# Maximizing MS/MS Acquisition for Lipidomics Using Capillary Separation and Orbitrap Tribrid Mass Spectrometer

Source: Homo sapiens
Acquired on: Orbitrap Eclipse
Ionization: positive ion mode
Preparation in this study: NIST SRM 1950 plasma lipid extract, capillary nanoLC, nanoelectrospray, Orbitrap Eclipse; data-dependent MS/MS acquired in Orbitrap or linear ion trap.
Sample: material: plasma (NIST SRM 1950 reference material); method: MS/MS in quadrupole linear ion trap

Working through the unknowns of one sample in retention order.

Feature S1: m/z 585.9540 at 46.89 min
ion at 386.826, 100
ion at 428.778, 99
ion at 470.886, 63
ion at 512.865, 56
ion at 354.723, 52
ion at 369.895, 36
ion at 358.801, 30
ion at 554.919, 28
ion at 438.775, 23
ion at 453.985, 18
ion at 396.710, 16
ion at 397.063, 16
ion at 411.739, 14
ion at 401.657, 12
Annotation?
Reads as inorganic or metal-containing ion. (p = 0.65)

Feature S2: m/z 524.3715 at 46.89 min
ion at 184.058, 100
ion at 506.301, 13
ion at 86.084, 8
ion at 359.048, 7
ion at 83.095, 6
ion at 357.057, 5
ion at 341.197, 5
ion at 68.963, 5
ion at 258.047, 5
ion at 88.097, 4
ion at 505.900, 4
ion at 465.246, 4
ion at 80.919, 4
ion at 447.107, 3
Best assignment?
Ion formula probably C26H55NO7P+.

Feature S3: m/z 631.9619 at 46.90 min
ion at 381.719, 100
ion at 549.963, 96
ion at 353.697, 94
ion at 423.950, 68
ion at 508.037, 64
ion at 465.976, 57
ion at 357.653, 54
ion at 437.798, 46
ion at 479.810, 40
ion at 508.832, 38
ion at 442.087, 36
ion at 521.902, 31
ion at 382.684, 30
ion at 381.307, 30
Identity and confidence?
Reads as inorganic or metal-containing ion. (p = 0.65)

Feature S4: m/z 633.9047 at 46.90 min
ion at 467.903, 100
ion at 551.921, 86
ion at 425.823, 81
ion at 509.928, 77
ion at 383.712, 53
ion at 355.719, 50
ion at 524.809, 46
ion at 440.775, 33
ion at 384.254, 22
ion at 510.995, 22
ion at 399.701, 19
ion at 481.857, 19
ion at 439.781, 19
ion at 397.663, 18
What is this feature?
Reads as inorganic or metal-containing ion. (p = 0.65)

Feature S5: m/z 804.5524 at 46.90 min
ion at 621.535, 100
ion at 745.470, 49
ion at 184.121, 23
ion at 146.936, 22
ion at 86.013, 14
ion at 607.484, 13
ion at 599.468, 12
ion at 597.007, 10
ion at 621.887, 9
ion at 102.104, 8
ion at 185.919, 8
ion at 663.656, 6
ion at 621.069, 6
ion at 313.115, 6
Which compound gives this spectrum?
Ion formula probably C44H80NNaO8P+. (p = 0.57).
Assigned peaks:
  599.468 C41H61NO2+•

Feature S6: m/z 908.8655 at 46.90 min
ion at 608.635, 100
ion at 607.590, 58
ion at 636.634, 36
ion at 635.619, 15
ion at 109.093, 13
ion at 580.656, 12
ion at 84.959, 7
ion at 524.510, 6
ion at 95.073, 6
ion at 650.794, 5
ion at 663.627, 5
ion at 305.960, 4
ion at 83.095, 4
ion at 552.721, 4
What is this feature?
Ion formula probably C57H114NO6+.

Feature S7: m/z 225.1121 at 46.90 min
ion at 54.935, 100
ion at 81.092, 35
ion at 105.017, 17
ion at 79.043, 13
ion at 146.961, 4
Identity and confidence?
Ion formula C12H17O4+; adduct and structure open. This scan alone may not settle the call. Much of the strong signal is not assigned to this ion.

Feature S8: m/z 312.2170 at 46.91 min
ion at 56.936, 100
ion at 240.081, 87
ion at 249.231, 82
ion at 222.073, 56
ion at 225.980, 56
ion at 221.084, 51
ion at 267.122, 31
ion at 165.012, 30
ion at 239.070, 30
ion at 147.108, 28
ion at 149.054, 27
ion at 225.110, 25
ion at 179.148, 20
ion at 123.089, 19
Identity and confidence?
Ion formula probably C17H30NO4+. Much of the strong signal is not assigned to this ion.

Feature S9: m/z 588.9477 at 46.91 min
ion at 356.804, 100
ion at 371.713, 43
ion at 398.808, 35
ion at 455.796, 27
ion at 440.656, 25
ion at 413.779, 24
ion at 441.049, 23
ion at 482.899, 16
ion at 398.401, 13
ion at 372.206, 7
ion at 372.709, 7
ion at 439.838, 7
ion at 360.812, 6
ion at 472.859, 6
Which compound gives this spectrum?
Reads as inorganic or metal-containing ion. (p = 0.65)

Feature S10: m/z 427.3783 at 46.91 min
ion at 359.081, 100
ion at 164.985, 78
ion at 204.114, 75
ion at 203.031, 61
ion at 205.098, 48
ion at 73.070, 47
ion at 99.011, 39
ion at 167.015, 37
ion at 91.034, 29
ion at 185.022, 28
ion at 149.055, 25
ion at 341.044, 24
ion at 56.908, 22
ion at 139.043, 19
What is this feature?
Ion formula probably C26H51O4+. Much of the strong signal is not assigned to this ion.

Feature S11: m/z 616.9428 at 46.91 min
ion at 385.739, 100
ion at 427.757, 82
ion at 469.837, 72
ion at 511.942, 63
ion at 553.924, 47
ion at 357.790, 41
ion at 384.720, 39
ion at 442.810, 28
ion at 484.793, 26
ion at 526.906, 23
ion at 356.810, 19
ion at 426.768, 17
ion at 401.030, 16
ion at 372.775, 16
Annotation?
Reads as inorganic or metal-containing ion. (p = 0.65)

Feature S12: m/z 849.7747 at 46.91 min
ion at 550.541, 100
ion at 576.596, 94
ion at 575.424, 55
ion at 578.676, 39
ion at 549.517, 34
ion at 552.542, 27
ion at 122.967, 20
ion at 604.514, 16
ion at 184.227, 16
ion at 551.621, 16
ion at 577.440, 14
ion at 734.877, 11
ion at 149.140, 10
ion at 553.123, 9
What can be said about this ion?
Ion formula probably C53H102NO6+. The selected precursor is its M+1 isotope peak.

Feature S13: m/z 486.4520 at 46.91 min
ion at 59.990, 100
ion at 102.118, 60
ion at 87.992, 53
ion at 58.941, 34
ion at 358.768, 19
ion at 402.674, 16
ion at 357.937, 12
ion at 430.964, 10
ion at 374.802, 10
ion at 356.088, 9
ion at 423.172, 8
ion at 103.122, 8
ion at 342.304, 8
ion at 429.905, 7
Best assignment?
Ion formula probably C29H60NO4+. This scan alone may not settle the call. Much of the strong signal is not assigned to this ion.

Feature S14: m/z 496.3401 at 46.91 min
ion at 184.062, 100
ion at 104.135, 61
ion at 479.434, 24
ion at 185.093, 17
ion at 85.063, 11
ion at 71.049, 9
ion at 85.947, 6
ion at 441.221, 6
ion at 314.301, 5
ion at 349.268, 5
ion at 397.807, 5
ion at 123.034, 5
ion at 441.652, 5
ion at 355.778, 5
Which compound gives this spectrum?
Ion formula probably C24H51NO7P+. This scan alone may not settle the call.

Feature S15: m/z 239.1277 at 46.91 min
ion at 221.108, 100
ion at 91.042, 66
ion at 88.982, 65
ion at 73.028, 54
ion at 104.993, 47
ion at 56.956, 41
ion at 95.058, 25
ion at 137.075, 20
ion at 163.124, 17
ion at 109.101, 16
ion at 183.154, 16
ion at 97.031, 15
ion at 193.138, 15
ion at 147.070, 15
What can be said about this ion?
Not annotated.

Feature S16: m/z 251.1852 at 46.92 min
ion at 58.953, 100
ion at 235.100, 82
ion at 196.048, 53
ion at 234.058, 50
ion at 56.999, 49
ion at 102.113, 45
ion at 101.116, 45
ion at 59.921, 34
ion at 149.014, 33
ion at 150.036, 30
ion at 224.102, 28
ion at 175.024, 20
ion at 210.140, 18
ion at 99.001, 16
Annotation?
Unknown.

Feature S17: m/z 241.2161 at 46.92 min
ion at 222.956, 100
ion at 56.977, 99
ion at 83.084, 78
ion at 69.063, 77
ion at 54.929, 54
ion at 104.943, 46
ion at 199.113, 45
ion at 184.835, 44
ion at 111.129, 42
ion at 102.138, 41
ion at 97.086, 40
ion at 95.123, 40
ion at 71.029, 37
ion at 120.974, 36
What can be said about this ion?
Ion formula probably C15H29O2+. Much of the strong signal is not assigned to this ion.

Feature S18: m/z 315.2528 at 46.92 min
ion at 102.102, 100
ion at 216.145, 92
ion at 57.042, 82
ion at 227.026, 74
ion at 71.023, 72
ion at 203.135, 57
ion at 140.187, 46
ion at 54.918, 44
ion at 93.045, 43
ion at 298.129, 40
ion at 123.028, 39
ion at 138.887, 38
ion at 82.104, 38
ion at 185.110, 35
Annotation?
No confident match or formula.

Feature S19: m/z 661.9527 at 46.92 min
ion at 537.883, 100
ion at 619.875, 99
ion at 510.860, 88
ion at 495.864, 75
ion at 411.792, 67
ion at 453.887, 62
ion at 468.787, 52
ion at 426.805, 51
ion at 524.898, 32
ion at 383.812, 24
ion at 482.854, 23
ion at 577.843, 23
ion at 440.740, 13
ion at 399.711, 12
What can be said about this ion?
Reads as inorganic or metal-containing ion. (p = 0.65)

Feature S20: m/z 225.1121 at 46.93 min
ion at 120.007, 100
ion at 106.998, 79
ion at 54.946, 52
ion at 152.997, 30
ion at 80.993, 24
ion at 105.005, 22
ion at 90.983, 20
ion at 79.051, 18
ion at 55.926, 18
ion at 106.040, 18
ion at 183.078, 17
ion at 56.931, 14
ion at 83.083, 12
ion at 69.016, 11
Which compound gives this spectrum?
Ion formula C12H17O4+; adduct and structure open. This scan alone may not settle the call. Much of the strong signal is not assigned to this ion.

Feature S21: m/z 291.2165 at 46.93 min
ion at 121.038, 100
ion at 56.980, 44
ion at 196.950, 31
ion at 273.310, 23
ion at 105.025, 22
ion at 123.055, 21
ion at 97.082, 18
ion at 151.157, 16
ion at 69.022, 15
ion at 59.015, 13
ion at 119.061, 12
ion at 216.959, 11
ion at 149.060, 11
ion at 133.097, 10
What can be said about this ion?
No annotation.

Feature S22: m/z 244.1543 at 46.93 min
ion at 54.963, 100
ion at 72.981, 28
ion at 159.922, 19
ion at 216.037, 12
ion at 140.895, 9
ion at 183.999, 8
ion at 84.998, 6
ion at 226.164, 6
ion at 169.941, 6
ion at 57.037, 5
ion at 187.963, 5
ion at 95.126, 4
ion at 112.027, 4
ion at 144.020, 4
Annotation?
Ion formula probably C12H22NO4+. This scan alone may not settle the call. Much of the strong signal is not assigned to this ion.

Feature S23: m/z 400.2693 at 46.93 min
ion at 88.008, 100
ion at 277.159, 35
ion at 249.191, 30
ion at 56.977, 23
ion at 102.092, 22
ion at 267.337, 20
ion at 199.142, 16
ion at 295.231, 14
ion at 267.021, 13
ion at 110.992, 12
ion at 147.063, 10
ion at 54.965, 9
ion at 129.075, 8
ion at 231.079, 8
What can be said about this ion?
Ion formula probably C21H38NO6+. This scan alone may not settle the call. Much of the strong signal is not assigned to this ion.

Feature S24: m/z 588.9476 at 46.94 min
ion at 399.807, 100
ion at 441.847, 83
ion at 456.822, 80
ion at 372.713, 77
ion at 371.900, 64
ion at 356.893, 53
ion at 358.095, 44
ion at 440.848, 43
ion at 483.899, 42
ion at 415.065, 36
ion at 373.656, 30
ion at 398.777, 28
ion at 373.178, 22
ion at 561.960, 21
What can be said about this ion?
Reads as inorganic or metal-containing ion. (p = 0.65)

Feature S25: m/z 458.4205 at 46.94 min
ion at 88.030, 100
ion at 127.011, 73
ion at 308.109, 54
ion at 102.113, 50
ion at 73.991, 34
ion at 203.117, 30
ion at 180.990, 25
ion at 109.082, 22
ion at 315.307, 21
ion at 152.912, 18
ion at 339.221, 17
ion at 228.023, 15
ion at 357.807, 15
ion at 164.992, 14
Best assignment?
Ion formula probably C27H56NO4+. Much of the strong signal is not assigned to this ion.

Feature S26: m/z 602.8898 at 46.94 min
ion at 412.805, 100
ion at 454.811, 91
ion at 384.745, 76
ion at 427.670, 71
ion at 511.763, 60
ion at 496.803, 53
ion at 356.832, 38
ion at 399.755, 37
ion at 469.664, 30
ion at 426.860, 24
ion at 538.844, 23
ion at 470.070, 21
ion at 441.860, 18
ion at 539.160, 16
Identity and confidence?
Reads as inorganic or metal-containing ion. (p = 0.65)

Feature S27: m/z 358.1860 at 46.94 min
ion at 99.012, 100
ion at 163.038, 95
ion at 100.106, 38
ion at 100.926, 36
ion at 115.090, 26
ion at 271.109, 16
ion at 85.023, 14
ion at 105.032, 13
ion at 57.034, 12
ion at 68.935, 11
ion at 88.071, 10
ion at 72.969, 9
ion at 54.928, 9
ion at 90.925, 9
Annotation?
Ion formula probably C17H28NO7+. Much of the strong signal is not assigned to this ion.

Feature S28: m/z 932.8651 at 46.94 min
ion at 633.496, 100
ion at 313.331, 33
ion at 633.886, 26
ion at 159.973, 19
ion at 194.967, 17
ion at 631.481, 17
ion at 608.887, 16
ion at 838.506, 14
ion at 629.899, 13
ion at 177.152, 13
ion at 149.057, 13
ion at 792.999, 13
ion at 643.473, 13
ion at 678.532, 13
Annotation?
Ion formula probably C59H114NO6+. Much of the strong signal is not assigned to this ion.

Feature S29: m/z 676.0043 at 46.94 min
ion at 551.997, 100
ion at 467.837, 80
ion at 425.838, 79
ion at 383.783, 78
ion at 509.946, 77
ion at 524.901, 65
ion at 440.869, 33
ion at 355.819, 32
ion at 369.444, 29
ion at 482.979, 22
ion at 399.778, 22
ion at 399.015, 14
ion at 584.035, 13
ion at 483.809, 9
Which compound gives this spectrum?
Reads as inorganic or metal-containing ion. (p = 0.65)
